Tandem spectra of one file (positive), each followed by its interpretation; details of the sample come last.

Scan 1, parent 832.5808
mass_to_charge:146.981 | int:100 | assignment:C2H5NaO4P+
mass_to_charge:86.096 | int:43 | assignment:C5H12N+
mass_to_charge:651.461 | int:41
mass_to_charge:649.518 | int:33
mass_to_charge:650.520 | int:21
mass_to_charge:652.467 | int:19
mass_to_charge:627.537 | int:13
mass_to_charge:184.073 | int:12
mass_to_charge:773.511 | int:12 | assignment:C43H75NaO8P+ (C3H9N lost)
mass_to_charge:651.526 | int:9
Call: C46H84NNaO8P+; most likely C46H84NO8P as [M+Na]+. No structure assigned. (p = 0.79). RT = 824 s

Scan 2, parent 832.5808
mass_to_charge:146.982 | int:100 | assignment:C2H5NaO4P+
mass_to_charge:86.096 | int:55 | assignment:C5H12N+
mass_to_charge:81.070 | int:29 | assignment:C6H9+
mass_to_charge:67.054 | int:24 | assignment:C5H7+
mass_to_charge:184.073 | int:22
mass_to_charge:69.070 | int:16 | assignment:C5H9+
mass_to_charge:95.086 | int:12 | assignment:C7H11+
mass_to_charge:109.100 | int:8 | assignment:C8H13+
mass_to_charge:79.053 | int:7
mass_to_charge:147.986 | int:6
Call: C46H84NNaO8P+; most likely C46H84NO8P as [M+Na]+. No structure assigned. Class: Glycerophospholipids. (p = 0.79). RT = 824 s

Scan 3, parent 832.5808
mass_to_charge:832.582 | int:100 | assignment:C46H84NNaO8P+ (precursor)
mass_to_charge:773.508 | int:19 | assignment:C43H75NaO8P+ (C3H9N lost)
mass_to_charge:575.503 | int:11 | assignment:C37H67O4+
mass_to_charge:649.513 | int:9
mass_to_charge:774.514 | int:8
mass_to_charge:86.096 | int:6 | assignment:C5H12N+
mass_to_charge:775.452 | int:6
mass_to_charge:651.454 | int:5
mass_to_charge:146.981 | int:4 | assignment:C2H5NaO4P+
mass_to_charge:650.514 | int:3
Call: C46H84NNaO8P+; most likely C46H84NO8P as [M+Na]+. No structure assigned. Class: Glycerophospholipids. This scan alone may not settle the call. (p = 0.76). RT = 826 s

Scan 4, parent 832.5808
mass_to_charge:832.588 | int:100 | assignment:C46H84NNaO8P+ (precursor)
mass_to_charge:773.514 | int:11
mass_to_charge:774.513 | int:9
mass_to_charge:649.520 | int:8 | assignment:C43H69O4+
mass_to_charge:575.505 | int:8 | assignment:C37H67O4+
mass_to_charge:86.096 | int:7 | assignment:C5H12N+
mass_to_charge:146.982 | int:6 | assignment:C2H5NaO4P+
mass_to_charge:650.520 | int:4
mass_to_charge:184.075 | int:4 | assignment:C12H10NO+
mass_to_charge:576.509 | int:4
Call: Best ion formula, uncertain: C46H84NNaO8P+. Class: Glycerophospholipids. This scan alone may not settle the call. (p = 0.79). RT = 827 s

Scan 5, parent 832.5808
mass_to_charge:832.584 | int:100 | assignment:C46H84NNaO8P+ (precursor)
mass_to_charge:86.096 | int:11 | assignment:C5H12N+
mass_to_charge:575.503 | int:10 | assignment:C37H67O4+
mass_to_charge:649.517 | int:10
mass_to_charge:773.512 | int:9
mass_to_charge:184.073 | int:8
mass_to_charge:774.512 | int:6
mass_to_charge:146.981 | int:6 | assignment:C2H5NaO4P+
mass_to_charge:814.558 | int:5
mass_to_charge:775.513 | int:3
Call: C46H84NNaO8P+; most likely C46H84NO8P as [M+Na]+. No structure assigned. Class: Glycerophospholipids. This scan alone may not settle the call. (p = 0.71). RT = 828 s

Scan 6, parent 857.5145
mass_to_charge:857.516 | int:100 | assignment:C43H79NaO13P+ (precursor)
mass_to_charge:283.019 | int:59 | assignment:C6H13NaO9P+
mass_to_charge:284.023 | int:6
mass_to_charge:597.496 | int:5
mass_to_charge:789.512 | int:5
mass_to_charge:668.406 | int:4
mass_to_charge:575.508 | int:3
mass_to_charge:123.115 | int:2
Call: Likely the lipid PI 34:2 (C43H79O13P, [M+Na]+). (p = 0.71). RT = 830 s

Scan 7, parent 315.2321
mass_to_charge:91.055 | int:100 | assignment:C7H7+
mass_to_charge:55.055 | int:79 | assignment:C4H7+
mass_to_charge:93.071 | int:51 | assignment:C7H9+
mass_to_charge:77.040 | int:47
mass_to_charge:115.054 | int:45 | assignment:C9H7+
mass_to_charge:81.072 | int:41
mass_to_charge:79.055 | int:37 | assignment:C6H7+
mass_to_charge:53.040 | int:35 | assignment:C4H5+
mass_to_charge:69.070 | int:31 | assignment:C5H9+
mass_to_charge:128.063 | int:30 | assignment:C10H8+•
Call: C21H31O2+; most likely C21H30O2 as [M+H]+. No structure assigned. (p = 0.82). RT = 838 s

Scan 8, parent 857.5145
mass_to_charge:857.517 | int:100
mass_to_charge:283.021 | int:43
mass_to_charge:575.497 | int:8
mass_to_charge:597.483 | int:5 | assignment:C37H66NaO4+
mass_to_charge:95.085 | int:5 | assignment:C7H11+
mass_to_charge:578.523 | int:5
mass_to_charge:161.105 | int:4
mass_to_charge:576.498 | int:4
mass_to_charge:284.019 | int:3
mass_to_charge:618.499 | int:3
Call: C43H79NaO13P+; most likely C43H79O13P as [M+Na]+. No structure assigned. Class: Glycerophospholipids. This scan alone may not settle the call. (p = 0.90). RT = 840 s

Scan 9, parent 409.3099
mass_to_charge:409.310 | int:100 | assignment:C28H41O2+ (precursor)
mass_to_charge:69.070 | int:73 | assignment:C5H9+
mass_to_charge:187.111 | int:55 | assignment:C13H15O+
mass_to_charge:215.143 | int:45 | assignment:C15H19O+
mass_to_charge:267.175 | int:39 | assignment:C19H23O+
mass_to_charge:175.111 | int:31 | assignment:C12H15O+
mass_to_charge:173.097 | int:24 | assignment:C12H13O+
mass_to_charge:391.303 | int:19
mass_to_charge:57.070 | int:18 | assignment:C4H9+
mass_to_charge:83.085 | int:17 | assignment:C6H11+
Call: Best ion formula, uncertain: C28H41O2+. (p = 0.84). RT = 841 s

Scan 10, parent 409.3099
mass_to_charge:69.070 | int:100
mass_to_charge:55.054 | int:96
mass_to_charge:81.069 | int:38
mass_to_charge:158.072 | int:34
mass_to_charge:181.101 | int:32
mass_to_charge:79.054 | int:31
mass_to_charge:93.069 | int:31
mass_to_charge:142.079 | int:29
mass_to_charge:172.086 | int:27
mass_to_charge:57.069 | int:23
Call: Fragments with one fitting formula: 79.054 C6H7+, 69.070 C5H9+, 55.054 C4H7+. No confident formula. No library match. RT = 841 s

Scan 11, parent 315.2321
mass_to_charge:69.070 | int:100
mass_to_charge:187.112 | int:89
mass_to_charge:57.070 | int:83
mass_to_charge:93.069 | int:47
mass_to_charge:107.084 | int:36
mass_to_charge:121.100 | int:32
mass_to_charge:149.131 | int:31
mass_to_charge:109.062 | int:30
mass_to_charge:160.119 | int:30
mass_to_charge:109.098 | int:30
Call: Ion formula C21H31O2+; adduct and structure open. RT = 843 s

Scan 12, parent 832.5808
mass_to_charge:832.581 | int:100 | assignment:C46H84NNaO8P+ (precursor)
mass_to_charge:184.074 | int:74
mass_to_charge:773.510 | int:9 | assignment:C43H75NaO8P+ (C3H9N lost)
mass_to_charge:185.075 | int:5
mass_to_charge:774.512 | int:5
mass_to_charge:146.981 | int:4
mass_to_charge:797.553 | int:4
mass_to_charge:575.503 | int:4
mass_to_charge:649.516 | int:4
mass_to_charge:798.563 | int:3
Call: Best ion formula, uncertain: C46H84NNaO8P+. Class: Glycerophospholipids. Another ion of the same compound would help confirm this. (p = 0.86). RT = 847 s

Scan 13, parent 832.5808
mass_to_charge:184.074 | int:100
mass_to_charge:146.982 | int:22 | assignment:C2H5NaO4P+
mass_to_charge:649.517 | int:14
mass_to_charge:86.097 | int:13 | assignment:C5H12N+
mass_to_charge:650.520 | int:8
mass_to_charge:185.076 | int:6
mass_to_charge:651.459 | int:5
Call: Best ion formula, uncertain: C46H84NNaO8P+. Another ion of the same compound would help confirm this. (p = 0.76). RT = 848 s

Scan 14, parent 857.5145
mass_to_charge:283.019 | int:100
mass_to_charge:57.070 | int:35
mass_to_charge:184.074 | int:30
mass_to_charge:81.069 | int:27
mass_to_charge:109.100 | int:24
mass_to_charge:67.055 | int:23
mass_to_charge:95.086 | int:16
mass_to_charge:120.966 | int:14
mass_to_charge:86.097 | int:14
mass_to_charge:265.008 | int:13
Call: Fragments with one fitting formula: 95.086 C7H11+, 86.097 C5H12N+, 81.069 C6H9+, 57.070 C4H9+. No confident formula. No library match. RT = 848 s

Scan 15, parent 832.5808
mass_to_charge:184.074 | int:100
mass_to_charge:146.983 | int:13 | assignment:C2H5NaO4P+
mass_to_charge:86.097 | int:12 | assignment:C5H12N+
mass_to_charge:185.078 | int:5
mass_to_charge:649.516 | int:4
Call: Best ion formula, uncertain: C46H84NNaO8P+. Another ion of the same compound would help confirm this. (p = 0.79). RT = 849 s

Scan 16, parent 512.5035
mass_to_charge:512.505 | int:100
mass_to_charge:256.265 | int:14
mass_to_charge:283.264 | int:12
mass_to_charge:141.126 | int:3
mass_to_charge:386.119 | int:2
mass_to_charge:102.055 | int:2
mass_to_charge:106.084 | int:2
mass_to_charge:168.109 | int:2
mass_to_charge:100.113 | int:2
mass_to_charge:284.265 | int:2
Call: Best ion formula, uncertain: C32H66NO3+. This scan alone may not settle the call. RT = 849 s

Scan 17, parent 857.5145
mass_to_charge:857.516 | int:100 | assignment:C43H79NaO13P+ (precursor)
mass_to_charge:283.019 | int:62 | assignment:C6H13NaO9P+
mass_to_charge:184.074 | int:8
mass_to_charge:575.502 | int:6
mass_to_charge:576.400 | int:6
mass_to_charge:265.010 | int:5
mass_to_charge:95.085 | int:5 | assignment:C7H11+
mass_to_charge:811.478 | int:4
mass_to_charge:118.123 | int:4
mass_to_charge:284.023 | int:4
Call: C43H79NaO13P+; most likely C43H79O13P as [M+Na]+. No structure assigned. Class: Glycerophospholipids. This scan alone may not settle the call. (p = 0.92). RT = 850 s

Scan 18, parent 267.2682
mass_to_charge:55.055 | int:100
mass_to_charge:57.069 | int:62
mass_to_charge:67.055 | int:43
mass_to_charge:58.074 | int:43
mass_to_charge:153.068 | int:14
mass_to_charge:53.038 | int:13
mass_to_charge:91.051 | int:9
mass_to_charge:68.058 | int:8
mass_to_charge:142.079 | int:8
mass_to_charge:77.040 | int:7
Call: Ion formula C18H35O+; adduct and structure open. This scan alone may not settle the call. RT = 852 s

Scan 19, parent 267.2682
mass_to_charge:57.070 | int:100 | assignment:C4H9+
mass_to_charge:77.038 | int:31
mass_to_charge:55.054 | int:29 | assignment:C4H7+
mass_to_charge:58.064 | int:21
mass_to_charge:67.055 | int:21 | assignment:C5H7+
mass_to_charge:104.057 | int:18
mass_to_charge:65.038 | int:17
mass_to_charge:79.053 | int:13
mass_to_charge:78.033 | int:12
mass_to_charge:81.071 | int:9 | assignment:C6H9+
Call: Ion formula C18H35O+; adduct and structure open. This scan alone may not settle the call. (p = 0.97). RT = 855 s

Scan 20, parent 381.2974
mass_to_charge:81.070 | int:100 | assignment:C6H9+
mass_to_charge:55.054 | int:51 | assignment:C4H7+
mass_to_charge:260.117 | int:41
mass_to_charge:160.968 | int:38
mass_to_charge:283.146 | int:36
mass_to_charge:211.145 | int:12
Call: Likely the lipid MG 18:0 (C21H42O4, [M+Na]+). Another ion of the same compound would help confirm this. (p = 0.89). RT = 856 s

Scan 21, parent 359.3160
mass_to_charge:57.070 | int:100 | assignment:C4H9+
mass_to_charge:55.054 | int:21 | assignment:C4H7+
mass_to_charge:228.103 | int:17
mass_to_charge:71.086 | int:12 | assignment:C5H11+
mass_to_charge:95.084 | int:11
mass_to_charge:68.058 | int:11
mass_to_charge:56.964 | int:10
mass_to_charge:57.034 | int:10 | assignment:C3H5O+
mass_to_charge:69.071 | int:8 | assignment:C5H9+
mass_to_charge:276.127 | int:5
Call: A weak lead: MG 18:0, C21H42O4, [M+H]+. (p = 0.58). RT = 857 s

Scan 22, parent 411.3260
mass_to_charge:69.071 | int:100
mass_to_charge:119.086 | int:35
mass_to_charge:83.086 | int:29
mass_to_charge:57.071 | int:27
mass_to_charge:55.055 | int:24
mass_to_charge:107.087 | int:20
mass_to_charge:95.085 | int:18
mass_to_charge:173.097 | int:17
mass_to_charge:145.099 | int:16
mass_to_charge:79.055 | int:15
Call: Ion formula C28H43O2+; adduct and structure open. RT = 865 s

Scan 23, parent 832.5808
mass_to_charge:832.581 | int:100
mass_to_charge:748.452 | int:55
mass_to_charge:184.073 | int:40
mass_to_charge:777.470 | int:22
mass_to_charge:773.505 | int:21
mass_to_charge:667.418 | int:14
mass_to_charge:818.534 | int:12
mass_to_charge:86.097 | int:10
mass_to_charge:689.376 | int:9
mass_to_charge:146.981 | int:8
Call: Best ion formula, uncertain: C46H84NNaO8P+. This scan alone may not settle the call. RT = 866 s

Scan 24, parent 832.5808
mass_to_charge:86.097 | int:100 | assignment:C5H12N+
mass_to_charge:184.074 | int:96
mass_to_charge:146.982 | int:90 | assignment:C2H5NaO4P+
mass_to_charge:565.388 | int:43
mass_to_charge:67.055 | int:32 | assignment:C5H7+
mass_to_charge:95.086 | int:17 | assignment:C7H11+
mass_to_charge:71.074 | int:15
mass_to_charge:60.081 | int:13 | assignment:C3H10N+
mass_to_charge:81.070 | int:12 | assignment:C6H9+
mass_to_charge:109.100 | int:9 | assignment:C8H13+
Call: Best ion formula, uncertain: C46H84NNaO8P+. Class: Glycerophospholipids. (p = 0.75). RT = 866 s

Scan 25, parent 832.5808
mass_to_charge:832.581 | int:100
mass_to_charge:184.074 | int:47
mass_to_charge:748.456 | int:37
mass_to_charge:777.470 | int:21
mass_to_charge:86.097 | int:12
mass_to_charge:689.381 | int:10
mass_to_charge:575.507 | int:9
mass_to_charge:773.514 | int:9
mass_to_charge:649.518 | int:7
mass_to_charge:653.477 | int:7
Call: Best ion formula, uncertain: C46H84NNaO8P+. This scan alone may not settle the call. RT = 867 s

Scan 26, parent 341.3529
mass_to_charge:341.354 | int:100 | assignment:C21H45N2O+ (precursor)
mass_to_charge:158.190 | int:40 | assignment:C10H24N+
mass_to_charge:130.159 | int:31 | assignment:C8H20N+
mass_to_charge:186.222 | int:21 | assignment:C12H28N+
mass_to_charge:71.086 | int:18 | assignment:C5H11+
mass_to_charge:57.070 | int:17 | assignment:C4H9+
mass_to_charge:85.100 | int:9 | assignment:C6H13+
mass_to_charge:131.163 | int:5
mass_to_charge:159.193 | int:4
mass_to_charge:58.073 | int:3
Call: [M+H]+ of C21H44N2O; a weak lead is 1-dodecyl-3-octylurea, CCCCCCCCCCCCNC(=O)NCCCCCCCC or something close to it. Class: Organic carbonic acids and derivatives. (p = 0.54). RT = 868 s.
Possible structures for C21H44N2O [M+H]+ (probability): 1-dodecyl-3-octylurea, CCCCCCCCCCCCNC(=O)NCCCCCCCC, p=0.54; not listed, p=0.46

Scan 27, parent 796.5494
mass_to_charge:184.074 | int:100 | assignment:C5H15NO4P+
mass_to_charge:796.553 | int:51 | assignment:C44H79NO9P+ (precursor)
mass_to_charge:780.557 | int:37
mass_to_charge:781.562 | int:12
mass_to_charge:778.543 | int:5
mass_to_charge:185.076 | int:5
Call: C44H79NO9P+; most likely C44H78NO9P as [M+H]+. No structure assigned. Class: Glycerophospholipids. (p = 0.84). RT = 869 s

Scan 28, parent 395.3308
mass_to_charge:69.070 | int:100 | assignment:C5H9+
mass_to_charge:55.055 | int:94 | assignment:C4H7+
mass_to_charge:67.054 | int:70 | assignment:C5H7+
mass_to_charge:83.086 | int:58 | assignment:C6H11+
mass_to_charge:91.052 | int:31
mass_to_charge:181.101 | int:30 | assignment:C14H13+
mass_to_charge:109.065 | int:24 | assignment:C7H9O+
mass_to_charge:132.089 | int:23
mass_to_charge:183.116 | int:23
mass_to_charge:105.070 | int:23 | assignment:C8H9+
Call: Best ion formula, uncertain: C28H43O+. (p = 0.60). RT = 876 s

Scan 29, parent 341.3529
mass_to_charge:341.354 | int:100 | assignment:C21H45N2O+ (precursor)
mass_to_charge:186.222 | int:25 | assignment:C12H28N+
mass_to_charge:57.071 | int:23 | assignment:C4H9+
mass_to_charge:130.159 | int:21 | assignment:C8H20N+
mass_to_charge:315.350 | int:16
mass_to_charge:240.230 | int:13
mass_to_charge:71.087 | int:11 | assignment:C5H11+
mass_to_charge:158.190 | int:10 | assignment:C10H24N+
mass_to_charge:85.101 | int:9 | assignment:C6H13+
mass_to_charge:192.109 | int:8
Call: Best ion formula, uncertain: C21H45N2O+. (p = 0.78). RT = 876 s.
Possible structures for C21H44N2O [M+H]+ (probability): 1-dodecyl-3-(2,2,3,3-tetramethylbutyl)urea, CCCCCCCCCCCCNC(=O)NCC(C)(C)C(C)(C)C, p=0.17; 1-dodecyl-3-octylurea, CCCCCCCCCCCCNC(=O)NCCCCCCCC, p=0.17; icosylurea, CCCCCCCCCCCCCCCCCCCCNC(N)=O, p=0.06; 18-methylnonadecylurea, CC(C)CCCCCCCCCCCCCCCCCNC(N)=O, p=0.04; not listed, p=0.56

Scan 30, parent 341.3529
mass_to_charge:57.070 | int:100 | assignment:C4H9+
mass_to_charge:71.085 | int:68 | assignment:C5H11+
mass_to_charge:72.091 | int:22
mass_to_charge:171.115 | int:13
mass_to_charge:70.065 | int:9 | assignment:C4H8N+
mass_to_charge:55.054 | int:9 | assignment:C4H7+
mass_to_charge:107.047 | int:7
mass_to_charge:109.077 | int:6
mass_to_charge:67.055 | int:5 | assignment:C5H7+
Call: C21H45N2O+; most likely C21H44N2O as [M+H]+. No structure assigned. (p = 0.78). RT = 876 s

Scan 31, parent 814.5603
mass_to_charge:184.074 | int:100 | assignment:C5H15NO4P+
mass_to_charge:814.562 | int:17 | assignment:C44H81NO10P+ (precursor)
mass_to_charge:780.554 | int:13
mass_to_charge:796.551 | int:10 | assignment:C44H79NO9P+ (H2O lost)
mass_to_charge:797.553 | int:9
mass_to_charge:781.556 | int:8
mass_to_charge:185.078 | int:5
Call: Best ion formula, uncertain: C44H81NO10P+. Class: Glycerophospholipids. (p = 0.83). RT = 877 s

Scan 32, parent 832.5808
mass_to_charge:832.584 | int:100 | assignment:C46H84NNaO8P+ (precursor)
mass_to_charge:184.073 | int:46
mass_to_charge:575.503 | int:21
mass_to_charge:649.516 | int:15
mass_to_charge:777.466 | int:12
mass_to_charge:773.502 | int:11
mass_to_charge:86.095 | int:10
mass_to_charge:667.417 | int:10 | assignment:C34H63NNaO8P+•
mass_to_charge:774.513 | int:10
mass_to_charge:576.507 | int:9
Call: Best ion formula, uncertain: C46H84NNaO8P+. Another ion of the same compound would help confirm this. (p = 0.74). RT = 878 s

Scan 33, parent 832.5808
mass_to_charge:832.581 | int:100 | assignment:C46H84NNaO8P+ (precursor)
mass_to_charge:777.463 | int:15
mass_to_charge:184.073 | int:14
mass_to_charge:649.512 | int:12
mass_to_charge:774.514 | int:12
mass_to_charge:575.505 | int:11 | assignment:C37H67O4+
mass_to_charge:748.454 | int:8
mass_to_charge:146.984 | int:7 | assignment:C4H4O4P+
mass_to_charge:86.097 | int:7 | assignment:C5H12N+
mass_to_charge:759.462 | int:7
Call: Ion formula C46H84NNaO8P+; adduct and structure open. Class: Glycerophospholipids. Another ion of the same compound would help confirm this. (p = 0.91). RT = 882 s

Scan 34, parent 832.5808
mass_to_charge:146.982 | int:100 | assignment:C2H5NaO4P+
mass_to_charge:86.097 | int:73 | assignment:C5H12N+
mass_to_charge:649.518 | int:71
mass_to_charge:184.074 | int:62
mass_to_charge:653.473 | int:53
mass_to_charge:650.520 | int:33
mass_to_charge:627.532 | int:21 | assignment:C39H72NaO4+
mass_to_charge:773.507 | int:15 | assignment:C43H75NaO8P+ (C3H9N lost)
mass_to_charge:87.100 | int:15
mass_to_charge:95.085 | int:12
Call: Likely the lipid PC 38:4 (C46H84NO8P, [M+Na]+). Another ion of the same compound would help confirm this. (p = 0.72). RT = 882 s

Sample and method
Sample origin: Tolypocladium inflatum
MS platform: 6545 Q-TOF LC/MS
Preparation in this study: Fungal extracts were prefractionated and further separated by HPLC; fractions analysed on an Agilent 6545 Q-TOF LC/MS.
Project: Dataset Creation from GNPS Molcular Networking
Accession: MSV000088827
